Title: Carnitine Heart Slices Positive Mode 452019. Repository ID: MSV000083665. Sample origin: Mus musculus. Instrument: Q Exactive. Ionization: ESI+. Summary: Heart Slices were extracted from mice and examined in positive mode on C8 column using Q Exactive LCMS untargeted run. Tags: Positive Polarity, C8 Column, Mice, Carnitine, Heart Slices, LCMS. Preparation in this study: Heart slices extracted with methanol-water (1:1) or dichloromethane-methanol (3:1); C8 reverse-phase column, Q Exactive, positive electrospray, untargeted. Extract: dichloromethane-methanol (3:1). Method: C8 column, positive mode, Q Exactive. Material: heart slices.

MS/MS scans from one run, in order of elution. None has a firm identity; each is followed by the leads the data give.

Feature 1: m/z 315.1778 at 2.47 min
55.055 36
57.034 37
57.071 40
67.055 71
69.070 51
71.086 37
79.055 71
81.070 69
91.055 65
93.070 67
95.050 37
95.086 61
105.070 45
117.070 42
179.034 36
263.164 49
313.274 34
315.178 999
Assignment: Fragments with one fitting formula: 117.070 C9H9+, 105.070 C8H9+, 95.086 C7H11+, 95.050 C6H7O+, 93.070 C7H9+, 91.055 C7H7+, 81.070 C6H9+, 79.055 C6H7+, 71.086 C5H11+, 69.070 C5H9+, 67.055 C5H7+, 57.071 C4H9+, 57.034 C3H5O+, 55.055 C4H7+. Often a marker: 91.055 (benzyl or tropylium); isomers are possible.

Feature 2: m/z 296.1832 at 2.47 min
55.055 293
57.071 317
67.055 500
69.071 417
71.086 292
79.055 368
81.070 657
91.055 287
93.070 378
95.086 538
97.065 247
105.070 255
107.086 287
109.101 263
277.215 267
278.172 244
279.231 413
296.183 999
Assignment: Ion formula probably C14H27NNaO4+. This ion alone may not settle the call. (p = 0.88).
Assigned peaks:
  55.055: C4H7+
  57.071: C4H9+
  67.055: C5H7+
  69.071: C5H9+
  71.086: C5H11+
  79.055: C6H7+
  81.070: C6H9+
  91.055: C7H7+
  93.070: C7H9+
  95.086: C7H11+
  97.065: C6H9O+
  105.070: C8H9+
  107.086: C8H11+
  109.101: C8H13+
  278.172: C14H25NNaO3+ (loss of H2O)
  296.183: C14H27NNaO4+ precursor

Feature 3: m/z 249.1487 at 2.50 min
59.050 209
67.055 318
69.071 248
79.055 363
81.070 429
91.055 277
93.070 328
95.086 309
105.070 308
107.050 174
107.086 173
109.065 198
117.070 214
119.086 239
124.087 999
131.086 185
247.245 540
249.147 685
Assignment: Fragments with one fitting formula: 131.086 C10H11+, 119.086 C9H11+, 117.070 C9H9+, 109.065 C7H9O+, 107.086 C8H11+, 107.050 C7H7O+, 105.070 C8H9+, 95.086 C7H11+, 93.070 C7H9+, 91.055 C7H7+, 81.070 C6H9+, 79.055 C6H7+, 69.071 C5H9+, 67.055 C5H7+, 59.050 C3H7O+. Often a marker: 91.055 (benzyl or tropylium); isomers are possible.

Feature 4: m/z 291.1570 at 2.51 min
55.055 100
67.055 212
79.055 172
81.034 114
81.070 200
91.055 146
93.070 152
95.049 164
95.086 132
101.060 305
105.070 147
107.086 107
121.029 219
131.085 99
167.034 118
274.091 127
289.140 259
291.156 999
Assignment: Fragments with one fitting formula: 107.086 C8H11+, 105.070 C8H9+, 101.060 C5H9O2+, 95.086 C7H11+, 95.049 C6H7O+, 93.070 C7H9+, 91.055 C7H7+, 81.070 C6H9+, 81.034 C5H5O+, 79.055 C6H7+, 67.055 C5H7+, 55.055 C4H7+. Often a marker: 91.055 (benzyl or tropylium); isomers are possible.

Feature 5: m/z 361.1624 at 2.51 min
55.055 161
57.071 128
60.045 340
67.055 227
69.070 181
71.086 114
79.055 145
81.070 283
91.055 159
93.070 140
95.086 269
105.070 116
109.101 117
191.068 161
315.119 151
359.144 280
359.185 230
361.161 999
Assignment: Fragments with one fitting formula: 109.101 C8H13+, 105.070 C8H9+, 95.086 C7H11+, 93.070 C7H9+, 91.055 C7H7+, 81.070 C6H9+, 79.055 C6H7+, 71.086 C5H11+, 69.070 C5H9+, 67.055 C5H7+, 60.045 C2H6NO+, 57.071 C4H9+, 55.055 C4H7+. Often a marker: 91.055 (benzyl or tropylium); isomers are possible.

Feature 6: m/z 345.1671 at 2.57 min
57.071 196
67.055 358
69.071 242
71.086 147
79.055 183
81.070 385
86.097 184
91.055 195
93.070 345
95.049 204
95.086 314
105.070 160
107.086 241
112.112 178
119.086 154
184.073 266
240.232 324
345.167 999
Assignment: Fragments with one fitting formula: 119.086 C9H11+, 112.112 C7H14N+, 107.086 C8H11+, 105.070 C8H9+, 95.086 C7H11+, 95.049 C6H7O+, 93.070 C7H9+, 91.055 C7H7+, 86.097 C5H12N+, 81.070 C6H9+, 79.055 C6H7+, 71.086 C5H11+, 69.071 C5H9+, 67.055 C5H7+, 57.071 C4H9+. Often a marker: 91.055 (benzyl or tropylium); isomers are possible.

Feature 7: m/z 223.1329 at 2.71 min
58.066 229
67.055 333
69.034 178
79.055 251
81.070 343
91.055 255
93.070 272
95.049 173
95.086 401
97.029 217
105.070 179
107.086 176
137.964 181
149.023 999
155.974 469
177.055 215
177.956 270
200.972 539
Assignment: Composition C13H19O3+; not identified further. (p = 0.92).
Assigned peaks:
  67.055: C5H7+
  69.034: C4H5O+
  79.055: C6H7+
  81.070: C6H9+
  91.055: C7H7+
  93.070: C7H9+
  95.049: C6H7O+
  95.086: C7H11+
  97.029: C5H5O2+
  105.070: C8H9+
  107.086: C8H11+

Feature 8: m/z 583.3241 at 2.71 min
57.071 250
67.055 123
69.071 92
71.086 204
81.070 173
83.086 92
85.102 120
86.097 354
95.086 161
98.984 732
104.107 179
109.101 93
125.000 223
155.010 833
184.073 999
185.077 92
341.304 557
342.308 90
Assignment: Fragments with one fitting formula: 109.101 C8H13+, 104.107 C5H14NO+, 95.086 C7H11+, 86.097 C5H12N+, 85.102 C6H13+, 83.086 C6H11+, 81.070 C6H9+, 71.086 C5H11+, 69.071 C5H9+, 67.055 C5H7+, 57.071 C4H9+. Often a marker: 104.107 (choline); isomers are possible.
